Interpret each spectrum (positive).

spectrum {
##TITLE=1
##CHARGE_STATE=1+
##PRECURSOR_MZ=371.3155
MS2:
(55.055,1000) C4H7+
(57.071,456) C4H9+
(58.066,57)
(59.050,205) C3H7O+
(60.082,23)
(67.055,111) C5H7+
(69.071,62) C5H9+
(71.086,284) C5H11+
(79.055,63) C6H7+
(81.071,102) C6H9+
(83.050,325) C5H7O+
(91.055,67) C7H7+
(93.070,84) C7H9+
(95.086,107) C7H11+
(101.060,782) C5H9O2+
(105.070,74) C8H9+
(107.086,51) C8H11+
(109.101,27)
(111.044,362) C6H7O2+
(119.086,33)
(121.102,24)
(129.055,470) C6H9O3+
(147.065,463) C6H11O4+
(268.263,141)
}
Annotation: [M+H]+ of C22H42O4; best candidate, uncertain: Di(2-ethylhexyl) adipate, CCCCC(CC)COC(=O)CCCCC(=O)OCC(CC)CCCC. Class: Fatty Acyls. Confidence 0.55. Retention 10.2 min. Collision energy 60.
Chance of each structure for C22H42O4 [M+H]+: Di(2-ethylhexyl) adipate, CCCCC(CC)COC(=O)CCCCC(=O)OCC(CC)CCCC (0.55) | not listed (0.45)

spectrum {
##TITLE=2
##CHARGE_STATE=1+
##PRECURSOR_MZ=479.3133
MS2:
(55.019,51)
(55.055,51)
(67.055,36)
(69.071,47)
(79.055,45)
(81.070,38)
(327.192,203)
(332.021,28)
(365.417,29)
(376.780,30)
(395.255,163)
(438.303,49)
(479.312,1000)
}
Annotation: By mass alone: 81.070 C6H9+, 79.055 C6H7+, 69.071 C5H9+. No confident formula. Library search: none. Retention 10.2 min. Collision energy 60.

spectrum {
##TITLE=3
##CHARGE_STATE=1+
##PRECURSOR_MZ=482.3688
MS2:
(55.055,63) C4H7+
(57.071,414) C4H9+
(67.055,21)
(71.086,160) C5H11+
(73.029,1000) C3H5O2+
(79.055,21)
(85.102,118) C6H13+
(89.060,401) C4H9O2+
(133.086,177) C6H13O3+
(226.217,21)
}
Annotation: Ion formula probably C24H52NO8+. Confidence 0.59. Retention 10.2 min. Collision energy 60.

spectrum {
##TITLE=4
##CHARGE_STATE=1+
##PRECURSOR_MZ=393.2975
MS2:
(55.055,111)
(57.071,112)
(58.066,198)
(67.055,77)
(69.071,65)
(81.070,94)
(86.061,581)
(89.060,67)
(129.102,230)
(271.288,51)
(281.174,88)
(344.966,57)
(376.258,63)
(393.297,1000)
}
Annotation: By mass alone: 129.102 C6H13N2O+, 89.060 C4H9O2+, 86.061 C4H8NO+, 81.070 C6H9+, 69.071 C5H9+. No confident formula. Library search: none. Retention 10.3 min. Collision energy 60.

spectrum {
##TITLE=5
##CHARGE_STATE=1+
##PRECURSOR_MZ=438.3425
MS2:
(55.055,59) C4H7+
(57.071,459) C4H9+
(67.055,28)
(71.086,151) C5H11+
(73.029,1000) C3H5O2+
(81.071,22)
(85.102,102) C6H13+
(89.060,504) C4H9O2+
(91.055,25)
(93.070,23)
(105.070,29)
(133.086,172) C6H13O3+
(239.148,38)
}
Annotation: Ion C22H48NO7+, likely [M+NH4]+ of C22H44O7; structure open. Confidence 0.81. Retention 10.3 min. Collision energy 60.

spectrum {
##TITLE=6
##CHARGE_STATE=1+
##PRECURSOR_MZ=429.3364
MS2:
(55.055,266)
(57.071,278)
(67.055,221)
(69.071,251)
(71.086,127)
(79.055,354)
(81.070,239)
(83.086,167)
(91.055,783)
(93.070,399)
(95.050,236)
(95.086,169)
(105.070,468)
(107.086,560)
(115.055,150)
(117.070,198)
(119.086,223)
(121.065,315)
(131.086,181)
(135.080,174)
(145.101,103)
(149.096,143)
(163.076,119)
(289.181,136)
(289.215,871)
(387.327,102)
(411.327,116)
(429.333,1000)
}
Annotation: Precursor loses H2O to 411.327, C2H2O to 387.327. By mass alone: 145.101 C11H13+, 131.086 C10H11+, 121.065 C8H9O+, 119.086 C9H11+, 117.070 C9H9+, 115.055 C9H7+, 107.086 C8H11+, 105.070 C8H9+, 95.086 C7H11+, 95.050 C6H7O+, 93.070 C7H9+, 91.055 C7H7+, 83.086 C6H11+, 81.070 C6H9+, 79.055 C6H7+, 71.086 C5H11+, 69.071 C5H9+, 67.055 C5H7+. No confident formula. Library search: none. Retention 10.5 min. Collision energy 60.

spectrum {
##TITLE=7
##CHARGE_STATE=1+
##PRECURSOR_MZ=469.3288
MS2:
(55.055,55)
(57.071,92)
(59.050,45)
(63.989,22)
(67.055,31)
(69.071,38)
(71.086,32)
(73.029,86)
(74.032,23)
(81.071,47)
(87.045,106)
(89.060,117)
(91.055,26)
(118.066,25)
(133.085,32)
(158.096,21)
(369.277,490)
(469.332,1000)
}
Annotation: Ion formula probably C28H46NaO4+. The call may need more than this one scan. Retention 10.7 min. Collision energy 60.

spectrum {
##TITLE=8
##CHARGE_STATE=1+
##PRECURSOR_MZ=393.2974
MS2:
(55.055,140) C4H7+
(57.071,94) C4H9+
(67.055,174) C5H7+
(68.998,27)
(69.071,79) C5H9+
(83.086,26)
(95.050,87) C6H7O+
(95.086,24)
(123.044,1000) C7H7O2+
(281.171,38)
(393.297,446) precursor
}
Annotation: Ion C22H42NaO4+, likely [M+Na]+ of C22H42O4; structure open. A better scan would help confirm this. Confidence 0.91. Retention 10.7 min. Collision energy 60.
Chance of each structure for C22H42O4 [M+Na]+: Dioctyl adipate, CCCCCCCCOC(=O)CCCCC(=O)OCCCCCCCC (0.11) | Di(2-ethylhexyl) adipate, CCCCC(CC)COC(=O)CCCCC(=O)OCC(CC)CCCC (0.03) | not listed (0.86)

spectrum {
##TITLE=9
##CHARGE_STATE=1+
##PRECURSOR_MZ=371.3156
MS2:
(55.055,1000) C4H7+
(57.071,567) C4H9+
(58.066,60)
(59.050,260) C3H7O+
(67.055,100) C5H7+
(69.071,29)
(71.086,327) C5H11+
(79.055,31)
(81.071,78) C6H9+
(83.050,439) C5H7O+
(91.058,30)
(93.070,25)
(95.086,60) C7H11+
(96.090,33)
(101.060,837) C5H9O2+
(105.070,68) C8H9+
(111.044,472) C6H7O2+
(129.055,621) C6H9O3+
(147.065,624) C6H11O4+
(268.263,143)
}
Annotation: [M+H]+ of C22H42O4; best candidate, uncertain: Di(2-ethylhexyl) adipate, CCCCC(CC)COC(=O)CCCCC(=O)OCC(CC)CCCC. Class: Fatty Acyls. Confidence 0.56. Retention 10.8 min. Collision energy 60.
Chance of each structure for C22H42O4 [M+H]+: Di(2-ethylhexyl) adipate, CCCCC(CC)COC(=O)CCCCC(=O)OCC(CC)CCCC (0.56) | not listed (0.44)

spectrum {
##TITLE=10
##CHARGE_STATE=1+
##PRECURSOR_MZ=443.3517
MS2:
(55.055,386) C4H7+
(67.055,564) C5H7+
(69.071,1000) C5H9+
(79.055,435) C6H7+
(81.071,690) C6H9+
(83.050,221) C5H7O+
(91.055,736) C7H7+
(93.070,581) C7H9+
(95.086,670) C7H11+
(97.065,260) C6H9O+
(105.070,973) C8H9+
(107.086,516) C8H11+
(109.102,440) C8H13+
(119.086,884) C9H11+
(121.102,354) C9H13+
(131.086,213) C10H11+
(133.101,452) C10H13+
(135.117,192) C10H15+
(145.101,227) C11H13+
(147.117,369) C11H15+
(159.118,166) C12H15+
(161.133,206) C12H17+
(175.148,227)
(177.164,198) C13H21+
(189.164,499) C14H21+
(203.179,173)
(397.344,197)
(443.351,266) precursor
}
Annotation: Ion C29H47O3+, likely [M+H]+ of C29H46O3; structure open. Confidence 0.88. Retention 10.9 min. Collision energy 60.

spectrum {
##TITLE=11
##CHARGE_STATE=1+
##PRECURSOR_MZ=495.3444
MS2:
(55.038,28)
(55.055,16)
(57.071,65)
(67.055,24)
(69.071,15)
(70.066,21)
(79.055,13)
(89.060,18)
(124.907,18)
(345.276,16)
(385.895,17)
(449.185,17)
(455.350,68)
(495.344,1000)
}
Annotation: By mass alone: 89.060 C4H9O2+, 79.055 C6H7+, 70.066 C4H8N+, 69.071 C5H9+. No confident formula. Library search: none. Retention 10.9 min. Collision energy 60.

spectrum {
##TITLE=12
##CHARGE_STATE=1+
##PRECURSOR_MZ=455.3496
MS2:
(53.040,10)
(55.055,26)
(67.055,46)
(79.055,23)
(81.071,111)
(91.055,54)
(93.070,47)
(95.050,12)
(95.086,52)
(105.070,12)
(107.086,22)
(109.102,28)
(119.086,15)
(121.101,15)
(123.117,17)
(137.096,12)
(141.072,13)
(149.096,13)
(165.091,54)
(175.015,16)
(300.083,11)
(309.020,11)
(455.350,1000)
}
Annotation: By mass alone: 149.096 C10H13O+, 137.096 C9H13O+, 123.117 C9H15+, 121.101 C9H13+, 119.086 C9H11+, 109.102 C8H13+, 107.086 C8H11+, 105.070 C8H9+, 95.086 C7H11+, 95.050 C6H7O+, 93.070 C7H9+, 91.055 C7H7+, 81.071 C6H9+, 79.055 C6H7+. No confident formula. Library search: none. Retention 10.9 min. Collision energy 60.

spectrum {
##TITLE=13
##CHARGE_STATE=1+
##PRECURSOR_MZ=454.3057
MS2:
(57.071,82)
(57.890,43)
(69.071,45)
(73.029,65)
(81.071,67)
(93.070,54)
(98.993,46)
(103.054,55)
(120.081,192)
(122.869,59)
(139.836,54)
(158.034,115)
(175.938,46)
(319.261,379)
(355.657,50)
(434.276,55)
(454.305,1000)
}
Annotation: By mass alone: 120.081 C8H10N+, 103.054 C8H7+, 93.070 C7H9+, 81.071 C6H9+, 73.029 C3H5O2+, 69.071 C5H9+. No confident formula. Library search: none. Retention 11.0 min. Collision energy 60.

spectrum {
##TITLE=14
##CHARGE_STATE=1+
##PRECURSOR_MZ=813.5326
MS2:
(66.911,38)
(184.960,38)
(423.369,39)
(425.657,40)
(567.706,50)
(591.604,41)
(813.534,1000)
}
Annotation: Ion formula probably C42H78NaO13+. Another ion of the same compound would help confirm this. Retention 11.1 min. Collision energy 60.

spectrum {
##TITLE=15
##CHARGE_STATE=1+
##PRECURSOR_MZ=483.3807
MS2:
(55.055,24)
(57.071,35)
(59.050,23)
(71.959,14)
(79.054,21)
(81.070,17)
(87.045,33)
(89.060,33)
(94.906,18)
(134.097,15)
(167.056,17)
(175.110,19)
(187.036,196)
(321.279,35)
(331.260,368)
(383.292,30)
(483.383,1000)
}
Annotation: By mass alone: 89.060 C4H9O2+, 87.045 C4H7O2+, 79.054 C6H7+. No confident formula. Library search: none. Retention 11.2 min. Collision energy 60.

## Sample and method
Sample origin: Rattus norvegicus
Mass spectrometer: Thermo Q Exactive Orbitrap
Material: feces
Treatment: Rhododendron molle extract
Time: 2 weeks
Health: CCl4-induced liver fibrosis
Dose: 0.07875 g/kg body weight
Run details: chromatography: Reversed phase; ACQUITY UPLC HSS T3 (100 x 2.1mm, 1.8um)
Title: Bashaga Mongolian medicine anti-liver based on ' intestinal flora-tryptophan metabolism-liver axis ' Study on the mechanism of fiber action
